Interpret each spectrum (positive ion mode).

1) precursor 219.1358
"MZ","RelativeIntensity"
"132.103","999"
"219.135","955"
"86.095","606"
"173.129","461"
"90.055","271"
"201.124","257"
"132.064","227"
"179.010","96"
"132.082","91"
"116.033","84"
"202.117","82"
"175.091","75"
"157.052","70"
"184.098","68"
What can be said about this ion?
Precursor loses H2O to 201.124. [M+H]+ of C9H18N2O4; a weak lead is Serylleucine, CC(C)CC(NC(=O)C(N)CO)C(=O)O or something close to it. It comes off at 35 s.
Ranked candidates for C9H18N2O4 [M+H]+: Serylleucine, CC(C)CC(NC(=O)C(N)CO)C(=O)O (0.65); Ser-Ile, CCC(C)C(NC(=O)C(N)CO)C(=O)O (0.05); none of these (0.30)

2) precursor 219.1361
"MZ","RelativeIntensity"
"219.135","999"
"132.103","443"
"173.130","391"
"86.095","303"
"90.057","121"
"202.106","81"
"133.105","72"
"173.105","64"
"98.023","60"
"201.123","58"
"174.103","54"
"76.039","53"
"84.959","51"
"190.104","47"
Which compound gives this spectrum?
Precursor loses CH2O2 to 173.130. Tentative composition C9H19N2O4+. This scan alone may not settle the call. It comes off at 37 s.
Ranked candidates for C9H18N2O4 [M+H]+: Serylleucine, CC(C)CC(NC(=O)C(N)CO)C(=O)O (0.25); CC(C)CC(NC(=O)C(O)CN)C(=O)O (0.06); none of these (0.69)

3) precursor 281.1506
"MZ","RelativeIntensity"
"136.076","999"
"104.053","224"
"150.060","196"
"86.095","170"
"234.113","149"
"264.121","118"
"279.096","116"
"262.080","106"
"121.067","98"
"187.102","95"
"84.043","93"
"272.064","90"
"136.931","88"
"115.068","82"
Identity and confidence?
[M+H]+ of C14H20N2O4; a weak lead is Tyrosyl-Valine, CC(C)C(NC(=O)C(N)Cc1ccc(O)cc1)C(=O)O or something close to it. It comes off at 39 s.
Ranked candidates for C14H20N2O4 [M+H]+: Tyrosyl-Valine, CC(C)C(NC(=O)C(N)Cc1ccc(O)cc1)C(=O)O (0.15); none of these (0.85)

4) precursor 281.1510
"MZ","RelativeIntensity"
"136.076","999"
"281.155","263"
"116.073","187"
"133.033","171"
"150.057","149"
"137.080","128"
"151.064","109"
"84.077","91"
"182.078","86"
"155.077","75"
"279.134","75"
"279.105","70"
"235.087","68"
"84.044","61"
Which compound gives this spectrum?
Likely formula C14H20N2O4 ([M+H]+, ion C14H21N2O4+). It comes off at 40 s.

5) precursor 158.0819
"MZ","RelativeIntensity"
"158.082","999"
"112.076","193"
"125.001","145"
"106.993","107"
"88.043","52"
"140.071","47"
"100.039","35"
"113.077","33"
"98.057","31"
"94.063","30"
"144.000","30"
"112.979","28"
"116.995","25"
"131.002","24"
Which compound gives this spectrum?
Precursor loses H2O to 140.071, CH2O2 to 112.076. Likely formula C7H11NO3 ([M+H]+, ion C7H12NO3+). It comes off at 41 s.

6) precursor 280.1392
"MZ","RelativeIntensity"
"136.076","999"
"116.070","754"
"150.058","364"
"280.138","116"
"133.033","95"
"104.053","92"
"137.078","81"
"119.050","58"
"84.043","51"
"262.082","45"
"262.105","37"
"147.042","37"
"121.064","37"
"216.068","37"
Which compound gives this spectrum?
Small ions: 116.070 C5H10NO2+. Ranked ion formulas (unconfirmed): C12H26NO2S2+, score 0.13. It comes off at 42 s.

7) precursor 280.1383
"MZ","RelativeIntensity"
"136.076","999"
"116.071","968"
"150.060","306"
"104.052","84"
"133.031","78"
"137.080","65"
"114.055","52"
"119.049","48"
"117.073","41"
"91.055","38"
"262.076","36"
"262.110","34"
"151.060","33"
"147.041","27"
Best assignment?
Small ions: 116.071 C5H10NO2+, 114.055 C5H8NO2+. It comes off at 43 s.

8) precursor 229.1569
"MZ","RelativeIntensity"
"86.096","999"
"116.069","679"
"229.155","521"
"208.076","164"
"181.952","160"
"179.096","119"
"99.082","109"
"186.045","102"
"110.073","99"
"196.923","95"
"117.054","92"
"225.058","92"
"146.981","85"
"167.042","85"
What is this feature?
Ion formula C11H21N2O3+; adduct and structure open. This scan alone may not settle the call. It comes off at 47 s.

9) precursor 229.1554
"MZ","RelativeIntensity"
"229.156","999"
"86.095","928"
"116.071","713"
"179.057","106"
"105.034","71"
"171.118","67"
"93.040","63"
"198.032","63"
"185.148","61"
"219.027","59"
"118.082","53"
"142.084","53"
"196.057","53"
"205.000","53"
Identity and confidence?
Tentative composition C11H21N2O3+. It comes off at 47 s.

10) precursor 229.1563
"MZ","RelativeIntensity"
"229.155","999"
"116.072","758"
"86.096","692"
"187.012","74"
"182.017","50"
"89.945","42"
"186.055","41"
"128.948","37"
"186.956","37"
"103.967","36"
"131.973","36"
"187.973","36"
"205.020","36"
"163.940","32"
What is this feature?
Tentative composition C11H21N2O3+. It comes off at 48 s.
Ranked candidates for C11H20N2O3 [M+H]+: H-Ile-Pro-OH, CCC(C)C(N)C(=O)N1CCCC1C(=O)O (0.16); Leucylproline, CC(C)CC(N)C(=O)N1CCCC1C(=O)O (0.06); none of these (0.78)

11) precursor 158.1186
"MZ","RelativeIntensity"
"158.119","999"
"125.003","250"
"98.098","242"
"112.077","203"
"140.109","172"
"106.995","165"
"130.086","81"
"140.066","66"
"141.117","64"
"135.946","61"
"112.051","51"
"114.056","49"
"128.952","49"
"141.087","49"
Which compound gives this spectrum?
Precursor loses H2O to 140.109, C2H4 to 130.086, C2H6O to 112.077, C2H4O2 to 98.098. Small ions: 114.056 C5H8NO2+, 112.077 C6H10NO+. It comes off at 49 s.

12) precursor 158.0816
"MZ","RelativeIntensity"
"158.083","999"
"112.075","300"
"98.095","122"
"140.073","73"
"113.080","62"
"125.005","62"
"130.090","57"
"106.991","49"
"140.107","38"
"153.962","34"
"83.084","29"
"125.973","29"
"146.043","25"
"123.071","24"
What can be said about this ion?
Precursor loses CH2O2 to 112.075. Small ions: 98.095 C6H12N+, 83.084 C6H11+. Ranked ion formulas (unconfirmed): C7H12NO3+, score 0.80. If right, neutral C7H11NO3, [M+H]+. It comes off at 50 s.

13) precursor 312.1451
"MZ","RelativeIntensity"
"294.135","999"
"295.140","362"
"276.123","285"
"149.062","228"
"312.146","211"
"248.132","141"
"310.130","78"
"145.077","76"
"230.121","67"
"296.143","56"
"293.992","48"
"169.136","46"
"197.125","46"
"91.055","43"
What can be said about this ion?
Precursor loses H2O to 294.135, 2 H2O to 276.123. Ion formula C15H22NO6+; adduct and structure open. This scan alone may not settle the call. It comes off at 53 s.

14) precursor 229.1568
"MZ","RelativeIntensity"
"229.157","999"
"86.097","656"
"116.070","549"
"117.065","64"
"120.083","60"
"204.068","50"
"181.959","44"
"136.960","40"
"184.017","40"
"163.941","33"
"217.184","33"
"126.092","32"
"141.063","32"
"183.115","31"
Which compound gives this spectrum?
Likely formula C11H20N2O3 ([M+H]+, ion C11H21N2O3+). This scan alone may not settle the call. It comes off at 54 s.
Ranked candidates for C11H20N2O3 [M+H]+: Leucylproline, CC(C)CC(N)C(=O)N1CCCC1C(=O)O (0.10); H-Ile-Pro-OH, CCC(C)C(N)C(=O)N1CCCC1C(=O)O (0.09); none of these (0.81)

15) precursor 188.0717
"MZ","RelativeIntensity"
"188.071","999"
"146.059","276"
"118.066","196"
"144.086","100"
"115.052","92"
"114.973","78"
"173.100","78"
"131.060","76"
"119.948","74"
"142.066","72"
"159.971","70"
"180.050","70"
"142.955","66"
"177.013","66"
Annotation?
Precursor loses CH2O2 to 142.066. Ion formula C11H10NO2+; adduct and structure open. It comes off at 55 s.

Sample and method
Organism: Homo sapiens
MS platform: impact
Run details: extract: ethanol-water (9:1); method: C18 reverse phase, ESI positive, Maxis Impact HD; material: feces; time: day 2; clinical group: healthy
Title: Malawi Legume Study
Repository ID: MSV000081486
